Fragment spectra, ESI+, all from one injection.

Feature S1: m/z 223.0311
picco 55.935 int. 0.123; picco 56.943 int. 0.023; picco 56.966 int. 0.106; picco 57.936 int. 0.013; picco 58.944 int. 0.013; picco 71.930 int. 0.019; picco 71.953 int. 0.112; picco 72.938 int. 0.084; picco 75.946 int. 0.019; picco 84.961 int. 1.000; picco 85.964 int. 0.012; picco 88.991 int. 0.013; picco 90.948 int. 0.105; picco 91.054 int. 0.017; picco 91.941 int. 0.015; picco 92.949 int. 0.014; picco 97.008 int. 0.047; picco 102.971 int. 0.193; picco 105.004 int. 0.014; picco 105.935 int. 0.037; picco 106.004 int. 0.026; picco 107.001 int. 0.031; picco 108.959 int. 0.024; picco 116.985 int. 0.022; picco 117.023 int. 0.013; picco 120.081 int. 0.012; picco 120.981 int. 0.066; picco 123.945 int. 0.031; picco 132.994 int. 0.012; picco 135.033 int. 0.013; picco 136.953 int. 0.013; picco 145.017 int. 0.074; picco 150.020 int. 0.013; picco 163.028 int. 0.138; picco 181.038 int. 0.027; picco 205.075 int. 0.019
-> Likely inorganic or metal-containing ion. Elutes at 3.8 min.

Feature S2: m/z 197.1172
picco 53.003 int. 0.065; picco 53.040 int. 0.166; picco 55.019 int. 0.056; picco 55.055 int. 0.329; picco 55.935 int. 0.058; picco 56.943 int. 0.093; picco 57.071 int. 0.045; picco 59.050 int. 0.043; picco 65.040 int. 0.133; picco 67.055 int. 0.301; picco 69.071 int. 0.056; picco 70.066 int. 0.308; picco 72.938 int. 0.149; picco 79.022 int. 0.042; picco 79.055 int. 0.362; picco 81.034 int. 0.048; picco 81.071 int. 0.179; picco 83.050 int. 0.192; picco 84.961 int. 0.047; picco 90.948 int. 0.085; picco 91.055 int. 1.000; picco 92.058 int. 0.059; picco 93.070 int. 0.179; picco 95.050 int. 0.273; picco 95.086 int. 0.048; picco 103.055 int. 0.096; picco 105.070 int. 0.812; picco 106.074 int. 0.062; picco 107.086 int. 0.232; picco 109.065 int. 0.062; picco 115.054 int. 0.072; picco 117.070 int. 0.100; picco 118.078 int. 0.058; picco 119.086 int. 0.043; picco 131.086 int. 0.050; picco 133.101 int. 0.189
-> Mass differences fit CH2O2 + H2O to 133.101. By mass alone: 109.065 C7H9O+, 107.086 C8H11+, 105.070 C8H9+, 95.050 C6H7O+, 93.070 C7H9+, 91.055 C7H7+, 83.050 C5H7O+, 81.071 C6H9+, 79.055 C6H7+, 69.071 C5H9+, 67.055 C5H7+. Often a marker: 91.055 (benzyl or tropylium); isomers are possible. Elutes at 4.1 min.

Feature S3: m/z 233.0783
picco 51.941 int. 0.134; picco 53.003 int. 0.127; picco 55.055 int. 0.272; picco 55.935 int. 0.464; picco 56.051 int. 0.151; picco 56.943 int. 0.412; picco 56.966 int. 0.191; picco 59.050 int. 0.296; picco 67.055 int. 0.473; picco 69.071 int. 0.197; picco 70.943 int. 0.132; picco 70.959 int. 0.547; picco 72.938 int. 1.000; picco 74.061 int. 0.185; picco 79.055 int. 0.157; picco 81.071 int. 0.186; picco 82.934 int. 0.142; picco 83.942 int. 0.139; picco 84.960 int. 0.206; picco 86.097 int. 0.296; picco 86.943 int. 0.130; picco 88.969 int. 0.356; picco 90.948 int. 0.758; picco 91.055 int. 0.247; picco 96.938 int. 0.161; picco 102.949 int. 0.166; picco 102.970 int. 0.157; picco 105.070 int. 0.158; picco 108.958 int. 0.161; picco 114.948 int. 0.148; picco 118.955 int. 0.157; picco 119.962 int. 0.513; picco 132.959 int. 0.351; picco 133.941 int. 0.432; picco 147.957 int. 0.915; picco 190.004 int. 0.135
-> By mass alone: 105.070 C8H9+, 91.055 C7H7+, 81.071 C6H9+, 79.055 C6H7+, 74.061 C3H8NO+, 69.071 C5H9+, 67.055 C5H7+. Often a marker: 91.055 (benzyl or tropylium); isomers are possible. Elutes at 4.3 min.

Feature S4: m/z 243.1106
picco 53.040 int. 0.054 = C4H5+; picco 55.055 int. 0.215 = C4H7+; picco 57.034 int. 0.054 = C3H5O+; picco 57.071 int. 0.106 = C4H9+; picco 59.050 int. 0.068 = C3H7O+; picco 67.055 int. 0.285 = C5H7+; picco 69.071 int. 0.253 = C5H9+; picco 70.066 int. 0.225 = C4H8N+; picco 72.082 int. 0.110 = C4H10N+; picco 72.938 int. 0.065; picco 79.055 int. 0.155 = C6H7+; picco 80.946 int. 0.282; picco 81.071 int. 0.232 = C6H9+; picco 84.961 int. 0.215; picco 86.097 int. 0.066 = C5H12N+; picco 91.055 int. 0.125 = C7H7+; picco 93.070 int. 0.135 = C7H9+; picco 95.050 int. 0.062 = C6H7O+; picco 95.086 int. 0.235 = C7H11+; picco 98.956 int. 0.085; picco 99.004 int. 0.075; picco 103.055 int. 0.051 = C8H7+; picco 105.070 int. 0.116 = C8H9+; picco 107.086 int. 0.096 = C8H11+; picco 109.101 int. 0.057 = C8H13+; picco 115.970 int. 0.095; picco 116.966 int. 1.000; picco 118.980 int. 0.073; picco 124.937 int. 0.055; picco 130.982 int. 0.213; picco 145.076 int. 0.075 = C9H9N2+ loss of C3H7NaO2; picco 156.998 int. 0.113; picco 159.014 int. 0.074; picco 170.072 int. 0.080; picco 172.087 int. 0.085; picco 198.067 int. 0.094
-> Likely formula C12H16N2O2 ([M+Na]+, ion C12H16N2NaO2+). Another ion of the same compound would help confirm this. Elutes at 4.4 min.

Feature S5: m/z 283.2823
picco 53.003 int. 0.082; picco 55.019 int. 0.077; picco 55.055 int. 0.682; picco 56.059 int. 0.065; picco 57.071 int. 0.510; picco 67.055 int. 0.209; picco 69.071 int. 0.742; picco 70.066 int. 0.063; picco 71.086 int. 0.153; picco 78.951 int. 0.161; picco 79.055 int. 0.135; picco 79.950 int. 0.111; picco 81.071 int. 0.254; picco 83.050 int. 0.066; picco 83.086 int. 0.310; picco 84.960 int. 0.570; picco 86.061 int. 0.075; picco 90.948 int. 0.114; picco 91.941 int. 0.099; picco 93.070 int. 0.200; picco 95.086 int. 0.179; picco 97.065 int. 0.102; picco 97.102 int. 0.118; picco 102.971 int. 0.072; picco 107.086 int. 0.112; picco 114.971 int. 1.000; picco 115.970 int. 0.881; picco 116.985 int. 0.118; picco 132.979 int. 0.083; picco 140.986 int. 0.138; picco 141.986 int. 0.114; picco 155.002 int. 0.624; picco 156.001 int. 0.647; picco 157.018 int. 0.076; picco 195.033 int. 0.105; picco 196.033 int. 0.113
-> By mass alone: 83.086 C6H11+, 83.050 C5H7O+, 81.071 C6H9+, 79.055 C6H7+, 71.086 C5H11+, 70.066 C4H8N+, 69.071 C5H9+. Elutes at 4.1 min.

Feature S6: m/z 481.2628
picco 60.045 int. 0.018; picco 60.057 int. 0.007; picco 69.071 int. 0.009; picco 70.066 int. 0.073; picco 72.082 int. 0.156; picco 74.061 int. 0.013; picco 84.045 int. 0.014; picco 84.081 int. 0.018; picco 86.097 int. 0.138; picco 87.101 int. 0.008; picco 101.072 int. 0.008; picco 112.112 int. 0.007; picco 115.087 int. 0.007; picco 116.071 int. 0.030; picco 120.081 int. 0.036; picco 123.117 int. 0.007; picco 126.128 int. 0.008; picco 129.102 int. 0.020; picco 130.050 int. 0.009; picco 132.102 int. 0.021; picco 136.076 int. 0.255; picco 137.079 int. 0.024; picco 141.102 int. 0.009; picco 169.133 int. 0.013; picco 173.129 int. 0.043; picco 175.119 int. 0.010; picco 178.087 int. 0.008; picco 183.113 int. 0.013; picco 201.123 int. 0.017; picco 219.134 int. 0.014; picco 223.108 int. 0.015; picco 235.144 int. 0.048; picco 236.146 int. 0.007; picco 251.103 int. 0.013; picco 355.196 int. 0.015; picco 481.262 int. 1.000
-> By mass alone: 120.081 C8H10N+, 116.071 C5H10NO2+, 86.097 C5H12N+, 84.081 C5H10N+, 84.045 C4H6NO+, 72.082 C4H10N+, 70.066 C4H8N+. Often a marker: 86.097 (leucine or isoleucine immonium), 70.066 (proline immonium); isomers are possible. Elutes at 3.9 min.

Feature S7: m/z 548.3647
picco 62.925 int. 0.015; picco 69.071 int. 0.021; picco 70.066 int. 0.083 = C4H8N+; picco 72.082 int. 0.069 = C4H10N+; picco 84.045 int. 0.029; picco 84.081 int. 0.022; picco 86.097 int. 0.174 = C5H12N+; picco 87.045 int. 0.084 = C4H7O2+; picco 87.056 int. 0.016; picco 87.081 int. 0.026; picco 89.060 int. 1.000 = C4H9O2+; picco 90.064 int. 0.028; picco 95.914 int. 0.017; picco 103.039 int. 0.059 = C4H7O3+; picco 104.026 int. 0.015; picco 107.071 int. 0.030; picco 116.071 int. 0.034; picco 120.081 int. 0.032; picco 129.102 int. 0.022; picco 131.070 int. 0.022; picco 133.086 int. 0.471 = C6H13O3+; picco 134.089 int. 0.044; picco 136.076 int. 0.027; picco 149.117 int. 0.042 = C7H17O3+; picco 177.113 int. 0.066 = C8H17O4+; picco 183.150 int. 0.021; picco 215.138 int. 0.023; picco 254.287 int. 0.021; picco 281.847 int. 0.016; picco 327.130 int. 0.020; picco 493.686 int. 0.017
-> Tentative composition C24H54NO12+. Elutes at 3.9 min.

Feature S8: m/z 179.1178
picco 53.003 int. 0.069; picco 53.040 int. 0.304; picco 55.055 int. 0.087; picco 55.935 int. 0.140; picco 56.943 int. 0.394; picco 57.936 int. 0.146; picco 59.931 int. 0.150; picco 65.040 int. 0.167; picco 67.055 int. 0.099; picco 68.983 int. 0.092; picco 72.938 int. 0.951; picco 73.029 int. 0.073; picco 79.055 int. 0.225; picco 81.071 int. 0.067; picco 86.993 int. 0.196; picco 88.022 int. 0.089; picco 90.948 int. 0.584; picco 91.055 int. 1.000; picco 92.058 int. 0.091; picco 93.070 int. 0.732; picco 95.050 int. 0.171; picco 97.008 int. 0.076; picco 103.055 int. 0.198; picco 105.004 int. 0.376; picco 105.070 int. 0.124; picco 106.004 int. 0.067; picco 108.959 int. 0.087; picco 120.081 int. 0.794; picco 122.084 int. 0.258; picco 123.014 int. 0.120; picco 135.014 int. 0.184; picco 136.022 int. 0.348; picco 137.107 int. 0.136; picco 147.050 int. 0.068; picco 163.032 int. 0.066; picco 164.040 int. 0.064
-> The ion is C10H15N2O+. Elutes at 4.3 min.

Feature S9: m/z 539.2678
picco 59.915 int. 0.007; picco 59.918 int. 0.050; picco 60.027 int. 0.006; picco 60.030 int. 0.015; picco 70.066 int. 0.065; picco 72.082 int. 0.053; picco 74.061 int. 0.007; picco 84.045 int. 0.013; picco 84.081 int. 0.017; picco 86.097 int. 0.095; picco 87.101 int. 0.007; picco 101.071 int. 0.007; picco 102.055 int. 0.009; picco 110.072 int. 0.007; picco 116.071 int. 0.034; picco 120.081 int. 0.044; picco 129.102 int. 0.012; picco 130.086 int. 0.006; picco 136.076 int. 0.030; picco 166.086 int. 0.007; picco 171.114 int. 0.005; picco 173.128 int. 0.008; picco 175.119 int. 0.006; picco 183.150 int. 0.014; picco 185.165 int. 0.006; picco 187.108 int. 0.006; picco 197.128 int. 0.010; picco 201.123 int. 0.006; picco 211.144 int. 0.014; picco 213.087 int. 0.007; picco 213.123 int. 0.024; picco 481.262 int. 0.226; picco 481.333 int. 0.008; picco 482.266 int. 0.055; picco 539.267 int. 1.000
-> By mass alone: 120.081 C8H10N+, 116.071 C5H10NO2+, 86.097 C5H12N+, 84.081 C5H10N+, 84.045 C4H6NO+, 72.082 C4H10N+, 70.066 C4H8N+. Often a marker: 120.081 (phenylalanine immonium), 86.097 (leucine or isoleucine immonium), 70.066 (proline immonium); isomers are possible. Elutes at 4.0 min.

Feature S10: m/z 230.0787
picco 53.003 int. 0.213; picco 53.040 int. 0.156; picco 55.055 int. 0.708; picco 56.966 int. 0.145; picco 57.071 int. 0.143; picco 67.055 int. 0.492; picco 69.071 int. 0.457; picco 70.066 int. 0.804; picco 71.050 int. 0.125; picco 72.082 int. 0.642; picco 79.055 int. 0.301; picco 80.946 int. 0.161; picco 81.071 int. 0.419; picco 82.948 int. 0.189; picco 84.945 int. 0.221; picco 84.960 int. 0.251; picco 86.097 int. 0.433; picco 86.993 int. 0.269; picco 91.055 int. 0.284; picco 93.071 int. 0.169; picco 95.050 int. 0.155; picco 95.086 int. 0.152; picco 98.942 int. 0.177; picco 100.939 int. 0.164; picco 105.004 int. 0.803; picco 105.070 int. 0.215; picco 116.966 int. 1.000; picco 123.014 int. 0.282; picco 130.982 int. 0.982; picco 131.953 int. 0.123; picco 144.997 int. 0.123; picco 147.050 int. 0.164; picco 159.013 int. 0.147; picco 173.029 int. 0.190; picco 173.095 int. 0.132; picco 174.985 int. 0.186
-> By mass alone: 105.070 C8H9+, 95.086 C7H11+, 95.050 C6H7O+, 93.071 C7H9+, 91.055 C7H7+, 86.097 C5H12N+, 81.071 C6H9+, 79.055 C6H7+, 72.082 C4H10N+, 71.050 C4H7O+, 70.066 C4H8N+, 69.071 C5H9+, 67.055 C5H7+. Often a marker: 91.055 (benzyl or tropylium), 86.097 (leucine or isoleucine immonium), 70.066 (proline immonium); isomers are possible. Elutes at 4.4 min.

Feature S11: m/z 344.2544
picco 55.055 int. 0.040; picco 56.051 int. 0.017; picco 57.071 int. 0.019; picco 67.055 int. 0.021; picco 69.071 int. 0.081 = C5H9+; picco 70.066 int. 0.119 = C4H8N+; picco 72.082 int. 0.542 = C4H10N+; picco 73.085 int. 0.019; picco 74.061 int. 0.023; picco 79.055 int. 0.014; picco 81.071 int. 0.030; picco 84.045 int. 0.022; picco 84.081 int. 0.053 = C5H10N+; picco 84.960 int. 0.014; picco 86.097 int. 1.000 = C5H12N+; picco 87.100 int. 0.055; picco 91.055 int. 0.016; picco 93.071 int. 0.019; picco 95.086 int. 0.027; picco 98.097 int. 0.028; picco 101.071 int. 0.018; picco 105.070 int. 0.013; picco 107.086 int. 0.018; picco 109.102 int. 0.014; picco 112.113 int. 0.015; picco 114.103 int. 0.031; picco 116.071 int. 0.031; picco 120.081 int. 0.012; picco 121.101 int. 0.014; picco 130.086 int. 0.029; picco 142.123 int. 0.013; picco 149.107 int. 0.057 = C9H13N2+; picco 173.107 int. 0.030; picco 185.165 int. 0.014; picco 191.118 int. 0.018; picco 212.201 int. 0.013
-> [M+H]+ of C17H33N3O4; a weak lead is Val-Leu-Ile, CCC(C)C(NC(=O)C(CC(C)C)NC(=O)C(N)C(C)C)C(=O)O or something close to it. Elutes at 4.1 min.

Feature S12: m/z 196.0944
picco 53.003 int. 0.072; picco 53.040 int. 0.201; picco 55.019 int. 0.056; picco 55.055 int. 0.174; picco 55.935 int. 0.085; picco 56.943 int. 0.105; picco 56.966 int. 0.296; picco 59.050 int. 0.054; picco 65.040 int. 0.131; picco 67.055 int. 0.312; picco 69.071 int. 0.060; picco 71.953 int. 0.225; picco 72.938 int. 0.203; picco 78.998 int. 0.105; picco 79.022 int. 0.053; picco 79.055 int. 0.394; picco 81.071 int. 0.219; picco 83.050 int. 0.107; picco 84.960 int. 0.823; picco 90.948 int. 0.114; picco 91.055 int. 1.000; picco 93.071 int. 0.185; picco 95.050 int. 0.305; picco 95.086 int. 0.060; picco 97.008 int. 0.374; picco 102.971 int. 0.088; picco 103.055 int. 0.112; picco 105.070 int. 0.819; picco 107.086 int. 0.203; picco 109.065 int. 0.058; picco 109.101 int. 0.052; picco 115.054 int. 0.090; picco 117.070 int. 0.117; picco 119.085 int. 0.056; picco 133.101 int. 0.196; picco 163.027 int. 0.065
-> By mass alone: 95.086 C7H11+, 83.050 C5H7O+, 81.071 C6H9+, 69.071 C5H9+, 67.055 C5H7+. Elutes at 4.1 min.

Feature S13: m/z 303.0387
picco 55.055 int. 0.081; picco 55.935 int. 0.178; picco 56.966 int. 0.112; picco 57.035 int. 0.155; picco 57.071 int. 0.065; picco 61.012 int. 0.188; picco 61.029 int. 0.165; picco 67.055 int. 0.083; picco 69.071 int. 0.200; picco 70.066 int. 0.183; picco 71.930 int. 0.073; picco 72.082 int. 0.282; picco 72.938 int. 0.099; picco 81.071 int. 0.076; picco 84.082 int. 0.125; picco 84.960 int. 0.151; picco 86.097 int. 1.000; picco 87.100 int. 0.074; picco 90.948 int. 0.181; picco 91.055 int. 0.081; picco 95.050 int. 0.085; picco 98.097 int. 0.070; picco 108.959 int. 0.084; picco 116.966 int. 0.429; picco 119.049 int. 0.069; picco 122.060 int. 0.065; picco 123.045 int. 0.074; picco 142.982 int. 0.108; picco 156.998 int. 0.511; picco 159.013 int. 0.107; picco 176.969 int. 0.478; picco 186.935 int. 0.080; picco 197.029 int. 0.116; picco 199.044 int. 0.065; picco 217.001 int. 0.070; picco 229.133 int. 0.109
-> By mass alone: 123.045 C7H7O2+, 122.060 C7H8NO+, 98.097 C6H12N+, 95.050 C6H7O+, 91.055 C7H7+, 86.097 C5H12N+, 84.082 C5H10N+, 81.071 C6H9+, 72.082 C4H10N+, 70.066 C4H8N+, 69.071 C5H9+, 67.055 C5H7+. Often a marker: 86.097 (leucine or isoleucine immonium), 70.066 (proline immonium); isomers are possible. Elutes at 4.0 min.

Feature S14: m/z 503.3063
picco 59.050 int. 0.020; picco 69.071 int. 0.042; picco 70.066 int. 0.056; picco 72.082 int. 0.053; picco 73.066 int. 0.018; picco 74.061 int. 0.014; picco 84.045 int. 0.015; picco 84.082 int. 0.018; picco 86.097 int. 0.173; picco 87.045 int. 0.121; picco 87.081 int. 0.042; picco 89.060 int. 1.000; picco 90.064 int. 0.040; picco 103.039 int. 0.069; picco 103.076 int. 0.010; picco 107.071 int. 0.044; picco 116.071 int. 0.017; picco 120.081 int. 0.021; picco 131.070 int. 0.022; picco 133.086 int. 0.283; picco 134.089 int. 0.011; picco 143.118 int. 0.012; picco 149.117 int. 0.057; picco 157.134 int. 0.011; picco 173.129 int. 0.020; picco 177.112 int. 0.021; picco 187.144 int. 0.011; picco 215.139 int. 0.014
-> By mass alone: 103.039 C4H7O3+, 89.060 C4H9O2+, 87.045 C4H7O2+, 86.097 C5H12N+, 72.082 C4H10N+, 70.066 C4H8N+. Often a marker: 89.060 (polyethylene glycol unit), 86.097 (leucine or isoleucine immonium); isomers are possible. Elutes at 3.9 min.

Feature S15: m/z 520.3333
picco 69.071 int. 0.029; picco 70.066 int. 0.037; picco 72.082 int. 0.048; picco 73.066 int. 0.020; picco 86.097 int. 0.121; picco 87.045 int. 0.094 = C4H7O2+; picco 87.081 int. 0.029; picco 87.100 int. 0.012; picco 89.060 int. 1.000 = C4H9O2+ (piece *CCOCCO); picco 90.064 int. 0.039; picco 91.058 int. 0.017; picco 103.040 int. 0.010; picco 107.071 int. 0.055 = C4H11O3+ (piece *OCCOCCO); picco 116.071 int. 0.013; picco 120.081 int. 0.014; picco 131.070 int. 0.021; picco 133.086 int. 0.462 = C6H13O3+ (piece *CCOCCOCCO); picco 134.089 int. 0.030; picco 136.076 int. 0.022; picco 149.117 int. 0.061 = C7H17O3+; picco 159.091 int. 0.020; picco 167.055 int. 0.018; picco 177.112 int. 0.054; picco 223.064 int. 0.011; picco 225.043 int. 0.014; picco 299.061 int. 0.045; picco 300.062 int. 0.016
-> Likely undecaethylene glycol, OCCOCCOCCOCCOCCOCCOCCOCCOCCOCCOCCO (C22H46O12, [M+NH4]+). Elutes at 3.9 min.
Chance of each structure for C22H46O12 [M+NH4]+: undecaethylene glycol, OCCOCCOCCOCCOCCOCCOCCOCCOCCOCCOCCO, p=76%; other, p=24%

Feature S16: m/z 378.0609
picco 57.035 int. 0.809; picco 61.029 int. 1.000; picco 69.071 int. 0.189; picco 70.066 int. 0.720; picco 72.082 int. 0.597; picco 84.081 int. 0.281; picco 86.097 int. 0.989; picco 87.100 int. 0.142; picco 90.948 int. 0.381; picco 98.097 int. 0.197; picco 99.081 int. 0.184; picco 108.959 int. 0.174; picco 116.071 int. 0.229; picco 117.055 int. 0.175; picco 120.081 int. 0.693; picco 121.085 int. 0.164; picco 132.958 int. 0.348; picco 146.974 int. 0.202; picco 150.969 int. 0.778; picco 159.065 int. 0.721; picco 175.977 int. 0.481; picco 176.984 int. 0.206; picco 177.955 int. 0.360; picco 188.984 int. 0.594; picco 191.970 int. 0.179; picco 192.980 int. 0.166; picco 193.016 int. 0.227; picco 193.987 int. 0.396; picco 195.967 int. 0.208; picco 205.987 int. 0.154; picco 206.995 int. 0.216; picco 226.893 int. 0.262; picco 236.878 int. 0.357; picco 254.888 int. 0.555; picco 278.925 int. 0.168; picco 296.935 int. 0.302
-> By mass alone: 120.081 C8H10N+, 117.055 C5H9O3+, 116.071 C5H10NO2+, 99.081 C6H11O+, 98.097 C6H12N+, 86.097 C5H12N+, 84.081 C5H10N+, 72.082 C4H10N+, 70.066 C4H8N+, 69.071 C5H9+. Often a marker: 120.081 (phenylalanine immonium), 86.097 (leucine or isoleucine immonium), 84.081 (lysine or pipecolate immonium); isomers are possible. Elutes at 4.0 min.

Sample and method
Species: Desmonostoc muscorum
Mass spectrometer: Q Exactive Focus
Preparation in this study: SPE fractionation with n-hexane, ethyl acetate and methanol; analysed on a Q Exactive Focus.
Study design: Solid-phase extraction fractions of increasing polarity (n-hexane, ethyl acetate, methanol) from the cyanobacterium Desmonostoc muscorum LEGE 12446 were analysed by LC-MS/MS for natural products.
Method: Q Exactive Focus
Material: cyanobacterial biomass extract
Strain: LEGE 12446
Dataset: Desmonostoc muscorum LEGE 12446
Accession: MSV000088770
